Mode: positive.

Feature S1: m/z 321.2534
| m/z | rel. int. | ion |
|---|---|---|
| 60.0451 | 191 | C2H6NO+ |
| 74.0970 | 289 | C4H12N+ |
| 81.0704 | 223 | C6H9+ |
| 95.0859 | 240 | C7H11+ |
| 109.1015 | 176 | C8H13+ |
| 112.1123 | 338 | C7H14N+ |
| 119.0857 | 217 | C9H11+ |
| 121.1013 | 223 |  |
| 133.1012 | 146 |  |
| 147.1168 | 445 |  |
| 154.1226 | 252 | C9H16NO+ (loss of C10H17NO) |
| 203.1794 | 999 | C15H23+ (loss of C4H10N2O2) |
| 204.1828 | 185 |  |
| 262.2163 | 302 | C17H28NO+ (loss of C2H5NO) |
Annotation?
Likely formula C19H32N2O2 ([M+H]+, ion C19H33N2O2+). Confidence 0.76. Retention time: 383 s.

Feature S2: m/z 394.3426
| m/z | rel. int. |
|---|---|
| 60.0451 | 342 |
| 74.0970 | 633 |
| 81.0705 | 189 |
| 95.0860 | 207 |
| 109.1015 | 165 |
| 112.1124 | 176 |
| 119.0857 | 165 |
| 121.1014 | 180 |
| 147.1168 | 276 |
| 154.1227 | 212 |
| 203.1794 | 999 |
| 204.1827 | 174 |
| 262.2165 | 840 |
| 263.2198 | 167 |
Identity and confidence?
By mass alone: 154.1227 C9H16NO+, 119.0857 C9H11+, 112.1124 C7H14N+, 109.1015 C8H13+, 95.0860 C7H11+. Retention time: 384 s.

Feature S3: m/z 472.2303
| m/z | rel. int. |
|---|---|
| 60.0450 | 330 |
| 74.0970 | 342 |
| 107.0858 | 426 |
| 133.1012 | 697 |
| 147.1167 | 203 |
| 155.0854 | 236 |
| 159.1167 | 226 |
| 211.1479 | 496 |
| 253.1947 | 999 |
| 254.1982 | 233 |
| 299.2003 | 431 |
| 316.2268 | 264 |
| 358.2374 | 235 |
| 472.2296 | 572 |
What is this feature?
By mass alone: 155.0854 C12H11+, 107.0858 C8H11+, 74.0970 C4H12N+. Tentative formulas, best first: C24H35NNaO7+ 0.19. Retention time: 384 s.

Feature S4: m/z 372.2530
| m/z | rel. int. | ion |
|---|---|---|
| 95.0859 | 118 | C7H11+ |
| 109.1015 | 378 | C8H13+ |
| 131.0856 | 399 |  |
| 147.1168 | 416 |  |
| 157.1011 | 201 |  |
| 171.1167 | 918 |  |
| 172.1201 | 136 |  |
| 183.1167 | 154 | C14H15+ (loss of C9H19NO3) |
| 197.1324 | 124 | C15H17+ (loss of C8H17NO3) |
| 253.1948 | 999 | C19H25+ (loss of C4H9NO3) |
| 254.1983 | 226 |  |
| 313.2158 | 542 | C21H29O2+ (loss of C2H5NO) |
| 314.2190 | 136 |  |
| 372.2531 | 204 | C23H34NO3+ precursor |
Which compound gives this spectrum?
Best ion formula, uncertain: C23H34NO3+. Confidence 0.85. Retention time: 387 s.

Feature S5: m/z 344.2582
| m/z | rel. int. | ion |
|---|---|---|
| 60.0450 | 348 | C2H6NO+ |
| 123.1169 | 424 |  |
| 133.1011 | 231 |  |
| 147.0804 | 213 | C10H11O+ (loss of C12H23NO) |
| 147.1167 | 197 |  |
| 149.1324 | 187 |  |
| 177.1273 | 216 | C12H17O+ (loss of C10H17NO) |
| 187.0752 | 247 | C12H11O2+ (loss of C10H23N) |
| 219.1014 | 193 |  |
| 257.2256 | 367 | C19H29+ (loss of C3H5NO2) |
| 285.2208 | 999 | C20H29O+ (loss of C2H5NO) |
| 286.2241 | 242 |  |
| 315.1586 | 273 |  |
| 344.2581 | 501 | C22H34NO2+ precursor |
Which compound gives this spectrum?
Likely formula C22H33NO2 ([M+H]+, ion C22H34NO2+). Confidence 0.76. Retention time: 388 s.

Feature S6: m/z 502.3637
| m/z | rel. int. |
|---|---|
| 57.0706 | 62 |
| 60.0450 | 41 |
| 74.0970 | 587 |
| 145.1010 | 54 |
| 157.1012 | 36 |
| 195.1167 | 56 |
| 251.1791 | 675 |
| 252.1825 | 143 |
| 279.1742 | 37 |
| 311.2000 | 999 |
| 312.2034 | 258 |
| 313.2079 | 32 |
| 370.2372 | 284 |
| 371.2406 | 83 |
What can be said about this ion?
By mass alone: 74.0970 C4H12N+. Tentative formulas, best first: C29H48N3O4+ 0.41. Retention time: 388 s.

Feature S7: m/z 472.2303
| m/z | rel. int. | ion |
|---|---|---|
| 58.0658 | 295 | C3H8N+ |
| 60.0451 | 400 | C2H6NO+ |
| 74.0970 | 999 | C4H12N+ |
| 95.0860 | 220 | C7H11+ |
| 107.0859 | 355 | C8H11+ |
| 109.1015 | 193 | C8H13+ |
| 121.1013 | 217 |  |
| 133.1012 | 552 |  |
| 159.1169 | 228 |  |
| 211.1480 | 326 | C16H19+ |
| 253.1947 | 683 | C19H25+ |
| 283.2054 | 301 | C20H27O+ (loss of C4H8NNaO6) |
| 299.1996 | 274 |  |
| 472.2276 | 386 | C24H35NNaO7+ precursor |
Which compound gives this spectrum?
Best ion formula, uncertain: C24H35NNaO7+. Another ion of the same compound would help confirm this. Confidence 0.77. Retention time: 390 s.

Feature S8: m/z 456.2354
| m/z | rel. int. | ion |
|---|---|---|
| 58.0658 | 999 | C3H8N+ |
| 60.0450 | 189 | C2H6NO+ |
| 74.0970 | 323 | C4H12N+ |
| 100.0760 | 405 | C5H10NO+ |
| 121.1012 | 137 |  |
| 131.0856 | 109 |  |
| 147.0803 | 155 | C10H11O+ |
| 149.0960 | 182 | C10H13O+ |
| 159.1166 | 107 |  |
| 161.0959 | 113 | C11H13O+ |
| 379.1876 | 281 | C22H28NaO4+ (loss of C2H7NO2) |
| 381.2029 | 178 |  |
| 397.1979 | 200 | C22H30NaO5+ (loss of C2H5NO) |
| 456.2348 | 366 | C24H35NNaO6+ precursor |
Identity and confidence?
Best ion formula, uncertain: C24H35NNaO6+. Another ion of the same compound would help confirm this. Confidence 0.86. Retention time: 391 s.

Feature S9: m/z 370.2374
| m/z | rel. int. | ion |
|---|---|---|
| 109.1014 | 52 | C8H13+ |
| 131.0855 | 54 |  |
| 147.0803 | 101 | C10H11O+ |
| 147.1166 | 64 |  |
| 157.1011 | 29 |  |
| 161.0959 | 118 | C11H13O+ |
| 171.1167 | 124 |  |
| 253.1945 | 137 | C19H25+ (loss of C4H7NO3) |
| 313.2155 | 75 |  |
| 329.2105 | 163 | C21H29O3+ (loss of C2H3N) |
| 330.2141 | 42 |  |
| 353.2105 | 151 | C23H29O3+ (loss of NH3) |
| 354.2140 | 44 |  |
| 370.2369 | 999 | C23H32NO3+ precursor |
What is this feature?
Best ion formula, uncertain: C23H32NO3+. Confidence 0.79. Retention time: 392 s.

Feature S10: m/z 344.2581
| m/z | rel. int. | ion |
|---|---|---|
| 60.0450 | 457 | C2H6NO+ |
| 85.0653 | 315 | C5H9O+ |
| 95.0859 | 317 | C7H11+ |
| 109.1014 | 341 | C8H13+ |
| 123.1169 | 692 |  |
| 133.1012 | 370 |  |
| 147.0804 | 397 | C10H11O+ (loss of C12H23NO) |
| 149.0961 | 442 | C10H13O+ (loss of C12H21NO) |
| 159.1167 | 337 |  |
| 257.2262 | 327 | C19H29+ (loss of C3H5NO2) |
| 269.2255 | 347 |  |
| 285.2208 | 999 | C20H29O+ (loss of C2H5NO) |
| 287.2358 | 421 |  |
| 344.2580 | 610 | C22H34NO2+ precursor |
Identity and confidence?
Likely formula C22H33NO2 ([M+H]+, ion C22H34NO2+). Confidence 0.76. Retention time: 394 s.

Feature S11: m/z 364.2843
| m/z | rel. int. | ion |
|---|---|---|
| 60.0450 | 450 | C2H6NO+ |
| 74.0970 | 703 | C4H12N+ |
| 81.0704 | 394 | C6H9+ |
| 95.0859 | 517 | C7H11+ |
| 107.0857 | 520 | C8H11+ |
| 109.1014 | 415 | C8H13+ |
| 119.0857 | 293 | C9H11+ |
| 121.1012 | 437 |  |
| 159.1167 | 349 |  |
| 177.1635 | 383 | C13H21+ (loss of C9H17NO3) |
| 191.1792 | 366 | C14H23+ (loss of C8H15NO3) |
| 303.1951 | 345 |  |
| 307.1663 | 877 |  |
| 364.2844 | 999 | C22H38NO3+ precursor |
Best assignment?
The ion is C22H38NO3+. Confidence 1.00. Retention time: 394 s.

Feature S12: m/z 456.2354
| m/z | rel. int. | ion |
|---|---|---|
| 58.0658 | 436 | C3H8N+ |
| 60.0451 | 83 | C2H6NO+ |
| 74.0970 | 100 | C4H12N+ |
| 93.0339 | 82 | C6H5O+ |
| 100.0760 | 144 | C5H10NO+ |
| 119.0857 | 163 | C9H11+ |
| 121.1013 | 217 |  |
| 147.0804 | 507 | C10H11O+ |
| 149.0961 | 175 | C10H13O+ |
| 161.0960 | 183 | C11H13O+ |
| 187.1117 | 87 | C13H15O+ |
| 397.1981 | 491 | C22H30NaO5+ (loss of C2H5NO) |
| 398.2010 | 126 |  |
| 456.2350 | 999 | C24H35NNaO6+ precursor |
What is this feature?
Best ion formula, uncertain: C24H35NNaO6+. Another ion of the same compound would help confirm this. Confidence 0.78. Retention time: 396 s.

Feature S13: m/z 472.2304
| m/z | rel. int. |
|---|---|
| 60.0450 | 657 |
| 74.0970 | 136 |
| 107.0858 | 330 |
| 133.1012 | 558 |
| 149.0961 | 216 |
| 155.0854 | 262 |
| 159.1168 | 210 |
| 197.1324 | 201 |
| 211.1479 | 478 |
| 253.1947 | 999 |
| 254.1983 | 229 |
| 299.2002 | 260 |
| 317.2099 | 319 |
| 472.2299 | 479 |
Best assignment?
By mass alone: 155.0854 C12H11+, 149.0961 C10H13O+, 107.0858 C8H11+, 74.0970 C4H12N+. Retention time: 397 s.

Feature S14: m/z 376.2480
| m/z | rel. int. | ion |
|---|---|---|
| 58.0658 | 330 | C3H8N+ |
| 60.0451 | 819 | C2H6NO+ |
| 95.0860 | 359 | C7H11+ |
| 100.0761 | 229 | C5H10NO+ |
| 109.1015 | 231 | C8H13+ |
| 133.1012 | 268 |  |
| 147.1168 | 342 |  |
| 189.1275 | 204 | C13H17O+ (loss of C9H17NO3) |
| 213.1636 | 211 | C16H21+ (loss of C6H13NO4) |
| 229.1950 | 523 | C17H25+ (loss of C5H9NO4) |
| 253.1948 | 322 | C19H25+ (loss of C3H9NO4) |
| 271.2051 | 999 | C19H27O+ (loss of C3H7NO3) |
| 272.2085 | 249 |  |
| 299.2004 | 247 | C20H27O2+ (loss of C2H7NO2) |
What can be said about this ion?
Best ion formula, uncertain: C22H34NO4+. Confidence 0.79. Retention time: 399 s.

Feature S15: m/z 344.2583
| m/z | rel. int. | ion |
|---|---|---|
| 60.0451 | 478 | C2H6NO+ |
| 81.0704 | 386 | C6H9+ |
| 95.0860 | 392 | C7H11+ |
| 107.0858 | 334 | C8H11+ |
| 109.1015 | 497 | C8H13+ |
| 121.1014 | 312 |  |
| 123.1170 | 538 |  |
| 133.1012 | 382 |  |
| 149.0961 | 537 | C10H13O+ (loss of C12H21NO) |
| 161.0961 | 396 | C11H13O+ (loss of C11H21NO) |
| 269.2261 | 423 | C20H29+ (loss of C2H5NO2) |
| 285.2208 | 999 | C20H29O+ (loss of C2H5NO) |
| 287.2360 | 388 |  |
| 344.2581 | 789 | C22H34NO2+ precursor |
Best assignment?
Likely formula C22H33NO2 ([M+H]+, ion C22H34NO2+). Confidence 0.75. Retention time: 399 s.

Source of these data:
Source given for the study: environmental samples
MS platform: Q Exactive HF
Preparation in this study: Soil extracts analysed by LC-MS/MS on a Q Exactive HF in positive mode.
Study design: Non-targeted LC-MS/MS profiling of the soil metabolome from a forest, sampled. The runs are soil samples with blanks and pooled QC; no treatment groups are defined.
Material: forest soil
Method: positive mode LC-MS/MS, Q Exactive HF
Setting: forest
Study: Tuebingen Forest Soil Meta-Metabolome
Keywords: Soil, Meta-Metabolome
Repository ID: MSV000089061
